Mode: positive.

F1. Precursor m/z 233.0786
(85.0285,100) C4H5O2+ loss of C7H9NaO2
(233.0786,55) C11H14NaO4+ precursor
(199.0964,34)
(181.0860,30) C10H13O3+ loss of CHNaO
(99.0442,22) C5H7O2+ loss of C6H7NaO2
(173.0809,20) C8H13O4+ loss of C3HNa
(84.9598,20)
(163.0752,13) C10H11O2+ loss of CH3NaO2
(153.0910,13) C9H13O2+ loss of C2HNaO2
(139.0755,12) C8H11O2+ loss of C3H3NaO2
Which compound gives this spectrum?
Ion formula probably C11H14NaO4+. This scan alone may not settle the call. Estimated probability 0.85. Observed at 49 s.

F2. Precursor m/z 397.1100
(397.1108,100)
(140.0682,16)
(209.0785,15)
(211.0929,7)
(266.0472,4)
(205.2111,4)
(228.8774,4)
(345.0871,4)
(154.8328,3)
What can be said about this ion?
Ion formula probably C16H22NaO10+. This scan alone may not settle the call. Observed at 51 s.

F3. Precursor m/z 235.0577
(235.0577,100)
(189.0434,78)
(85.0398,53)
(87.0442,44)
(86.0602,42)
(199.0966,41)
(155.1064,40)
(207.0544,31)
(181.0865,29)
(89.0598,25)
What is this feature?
Ion formula probably C10H12NaO5+. Another ion of the same compound would help confirm this. Much of the strong signal is not assigned to this ion. Observed at 52 s.

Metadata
Species: Homo sapiens
Acquired on: Q Exactive
Material: oral cavity swab
Method: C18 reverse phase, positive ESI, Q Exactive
Extract: ethanol-water (9:1)
Keywords: SEED, untargeted metabolomics, fecal
